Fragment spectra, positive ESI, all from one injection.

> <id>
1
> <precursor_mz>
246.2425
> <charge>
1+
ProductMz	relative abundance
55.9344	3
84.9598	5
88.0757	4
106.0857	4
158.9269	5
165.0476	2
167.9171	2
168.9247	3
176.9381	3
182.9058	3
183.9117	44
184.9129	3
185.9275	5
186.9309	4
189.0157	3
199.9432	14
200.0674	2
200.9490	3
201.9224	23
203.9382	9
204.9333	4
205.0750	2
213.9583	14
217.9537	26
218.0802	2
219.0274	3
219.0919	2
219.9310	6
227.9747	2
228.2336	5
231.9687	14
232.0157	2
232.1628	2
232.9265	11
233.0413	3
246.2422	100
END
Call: Best ion formula, uncertain: C14H32NO2+. Some main peaks are unassigned, so the spectrum may be mixed. Retention time: 671 s.

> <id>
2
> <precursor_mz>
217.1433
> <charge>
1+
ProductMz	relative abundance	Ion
69.0696	21	C5H9+ loss of C6H12O4
80.9471	17
81.0697	11	C6H9+ loss of C5H12O4
83.0855	9	C6H11+ loss of C5H10O4
84.9585	9
92.9492	10
93.0697	11	C7H9+ loss of C4H12O4
95.0855	8	C7H11+ loss of C4H10O4
97.0641	17	C6H9O+ loss of C5H12O3
97.1005	18	C7H13+ loss of C4H8O4
107.0847	17	C8H11+ loss of C3H10O4
109.1001	7
111.0433	17	C6H7O2+ loss of C5H14O2
111.1164	6	C8H15+ loss of C3H6O4
125.0951	20	C8H13O+ loss of C3H8O3
135.1165	62	C10H15+ loss of CH6O4
152.9467	9
153.0903	7	C9H13O2+ loss of C2H8O2
153.1265	46	C10H17O+ loss of CH2O2 + H2O
155.0703	8	C8H11O3+ loss of C3H10O
157.1004	11
163.1114	11	C11H15O+ loss of 3 H2O
170.9574	7
171.1157	13
173.0052	14
185.0066	25
186.9680	11
189.0017	20
189.1265	8
199.0202	8
199.1038	7
202.9622	32
203.0160	100
203.1266	20	C10H19O4+ loss of CH2
204.0165	8
217.1425	23	precursor
END
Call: Ion formula C11H21O4+; adduct and structure open. (p = 0.98). Retention time: 674 s.

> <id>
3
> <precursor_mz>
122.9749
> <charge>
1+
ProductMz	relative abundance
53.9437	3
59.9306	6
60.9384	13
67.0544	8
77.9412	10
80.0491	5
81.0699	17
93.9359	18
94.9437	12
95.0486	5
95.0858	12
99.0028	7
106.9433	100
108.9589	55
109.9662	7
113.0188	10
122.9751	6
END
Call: Reads as inorganic or metal-containing ion. (p = 0.80). Retention time: 671 s.

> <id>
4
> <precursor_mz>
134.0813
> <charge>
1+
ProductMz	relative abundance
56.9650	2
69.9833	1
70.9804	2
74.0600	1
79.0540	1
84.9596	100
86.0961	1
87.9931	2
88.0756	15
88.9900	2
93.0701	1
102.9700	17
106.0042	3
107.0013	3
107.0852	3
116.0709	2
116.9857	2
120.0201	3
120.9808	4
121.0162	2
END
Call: Best ion formula, uncertain: C5H12NO3+. Another ion of the same compound would help confirm this. Some main peaks are unassigned, so the spectrum may be mixed. Retention time: 674 s.

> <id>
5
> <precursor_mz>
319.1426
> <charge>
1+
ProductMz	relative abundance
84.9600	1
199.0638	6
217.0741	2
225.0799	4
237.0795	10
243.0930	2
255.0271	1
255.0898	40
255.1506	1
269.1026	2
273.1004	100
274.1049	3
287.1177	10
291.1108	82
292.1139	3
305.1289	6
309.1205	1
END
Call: Neutral losses: C2H4 to 291.1108, C2H6O to 273.1004. Formula: undetermined. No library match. Retention time: 674 s.

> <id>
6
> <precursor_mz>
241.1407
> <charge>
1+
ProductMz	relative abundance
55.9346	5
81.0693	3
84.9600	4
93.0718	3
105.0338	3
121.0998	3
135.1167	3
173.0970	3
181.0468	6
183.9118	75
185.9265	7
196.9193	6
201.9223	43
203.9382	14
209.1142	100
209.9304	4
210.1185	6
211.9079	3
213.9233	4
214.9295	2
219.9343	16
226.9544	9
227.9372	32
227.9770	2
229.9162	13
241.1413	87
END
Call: Reads as inorganic or metal-containing ion. (p = 0.80). Retention time: 671 s.

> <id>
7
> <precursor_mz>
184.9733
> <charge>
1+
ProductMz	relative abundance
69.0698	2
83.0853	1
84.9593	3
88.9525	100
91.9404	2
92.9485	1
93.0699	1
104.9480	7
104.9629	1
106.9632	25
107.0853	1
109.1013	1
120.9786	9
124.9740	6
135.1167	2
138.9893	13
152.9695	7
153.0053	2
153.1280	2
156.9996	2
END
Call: Reads as inorganic or metal-containing ion. (p = 0.80). Retention time: 675 s.

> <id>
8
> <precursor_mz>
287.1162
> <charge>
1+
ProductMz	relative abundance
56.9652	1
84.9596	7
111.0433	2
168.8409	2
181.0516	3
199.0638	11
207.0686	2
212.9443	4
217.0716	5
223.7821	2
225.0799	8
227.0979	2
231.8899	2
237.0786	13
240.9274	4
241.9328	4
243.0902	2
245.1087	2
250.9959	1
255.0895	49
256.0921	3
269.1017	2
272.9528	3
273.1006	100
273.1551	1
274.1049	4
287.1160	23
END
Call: Reads as metal adduct ion. (p = 0.69). Retention time: 674 s.

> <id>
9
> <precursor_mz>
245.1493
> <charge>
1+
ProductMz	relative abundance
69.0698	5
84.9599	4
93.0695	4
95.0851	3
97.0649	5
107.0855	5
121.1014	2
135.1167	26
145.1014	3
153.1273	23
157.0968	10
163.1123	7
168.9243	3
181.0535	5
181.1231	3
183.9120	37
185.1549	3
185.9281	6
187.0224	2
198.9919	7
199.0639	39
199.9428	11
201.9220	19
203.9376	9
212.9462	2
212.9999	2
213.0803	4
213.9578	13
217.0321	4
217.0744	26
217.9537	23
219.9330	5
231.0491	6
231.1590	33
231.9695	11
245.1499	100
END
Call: Formula: undetermined. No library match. Retention time: 672 s.

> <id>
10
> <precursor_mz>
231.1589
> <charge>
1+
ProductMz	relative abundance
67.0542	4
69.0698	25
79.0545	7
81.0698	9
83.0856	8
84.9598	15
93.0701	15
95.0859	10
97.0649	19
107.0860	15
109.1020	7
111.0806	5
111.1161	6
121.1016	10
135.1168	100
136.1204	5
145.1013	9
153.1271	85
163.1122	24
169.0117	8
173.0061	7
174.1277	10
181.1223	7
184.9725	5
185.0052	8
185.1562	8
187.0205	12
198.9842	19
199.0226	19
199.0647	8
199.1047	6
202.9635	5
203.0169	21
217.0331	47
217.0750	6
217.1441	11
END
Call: Formula: undetermined. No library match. Retention time: 674 s.

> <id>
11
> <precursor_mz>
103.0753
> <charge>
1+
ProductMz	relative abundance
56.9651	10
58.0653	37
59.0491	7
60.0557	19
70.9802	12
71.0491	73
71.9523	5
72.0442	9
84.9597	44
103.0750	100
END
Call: C5H11O2+; most likely C5H10O2 as [M+H]+. No structure assigned. Retention time: 675 s.

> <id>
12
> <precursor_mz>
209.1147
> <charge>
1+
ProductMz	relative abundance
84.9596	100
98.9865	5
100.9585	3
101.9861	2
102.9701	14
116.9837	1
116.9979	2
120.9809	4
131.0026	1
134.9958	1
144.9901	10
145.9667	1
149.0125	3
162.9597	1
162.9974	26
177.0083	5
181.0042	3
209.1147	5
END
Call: Best ion formula, uncertain: C10H18NaO3+. The call may need more than this one scan. Some main peaks are unassigned, so the spectrum may be mixed. Retention time: 674 s.

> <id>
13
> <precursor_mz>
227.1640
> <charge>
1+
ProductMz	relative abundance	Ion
57.0704	2
84.9596	11
90.9764	26
96.0441	1
107.0838	1
123.1187	1
125.0961	2
130.9063	3
134.9586	4
135.1175	1
148.9778	1
150.9653	1
152.9691	2
153.0905	5	C9H13O2+ loss of C4H10O
158.9646	3
168.9256	2
180.9688	4
181.1589	1
182.9898	4
184.9783	2
185.9270	2
186.9357	3
195.0995	4
198.9813	2
199.0654	2
203.9384	3
209.1175	2
209.1531	100	C13H21O2+ loss of H2O
210.1544	5
212.9491	3
213.0000	3
214.0410	1
217.0728	1
END
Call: C13H23O3+; most likely C13H22O3 as [M+H]+. No structure assigned. (p = 0.85). Retention time: 671 s.

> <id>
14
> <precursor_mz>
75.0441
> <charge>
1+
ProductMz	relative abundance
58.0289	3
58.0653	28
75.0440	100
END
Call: C3H7O2+; most likely C3H6O2 as [M+H]+. No structure assigned. Retention time: 675 s.

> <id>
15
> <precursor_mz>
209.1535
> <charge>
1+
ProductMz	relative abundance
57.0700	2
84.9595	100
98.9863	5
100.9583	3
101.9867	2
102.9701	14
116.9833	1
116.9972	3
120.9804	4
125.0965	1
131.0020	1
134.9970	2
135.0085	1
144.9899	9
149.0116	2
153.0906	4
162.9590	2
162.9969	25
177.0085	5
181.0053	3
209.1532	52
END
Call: Best ion formula, uncertain: C13H21O2+. Another ion of the same compound would help confirm this. Some main peaks are unassigned, so the spectrum may be mixed. Retention time: 671 s.

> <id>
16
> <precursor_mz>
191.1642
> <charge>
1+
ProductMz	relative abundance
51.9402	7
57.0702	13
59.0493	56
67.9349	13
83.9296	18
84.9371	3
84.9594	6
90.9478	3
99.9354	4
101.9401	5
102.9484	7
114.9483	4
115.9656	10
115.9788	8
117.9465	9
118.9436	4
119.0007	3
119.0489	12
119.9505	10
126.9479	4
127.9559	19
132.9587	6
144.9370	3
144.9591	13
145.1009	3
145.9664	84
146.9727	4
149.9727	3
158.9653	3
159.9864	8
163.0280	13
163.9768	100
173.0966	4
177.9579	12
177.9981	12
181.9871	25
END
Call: Best ion formula, uncertain: C10H23O3+. The call may need more than this one scan. Some main peaks are unassigned, so the spectrum may be mixed. Retention time: 673 s.

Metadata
Species named by the depositors: Mus musculus
Acquired on: Q Exactive HF
Project: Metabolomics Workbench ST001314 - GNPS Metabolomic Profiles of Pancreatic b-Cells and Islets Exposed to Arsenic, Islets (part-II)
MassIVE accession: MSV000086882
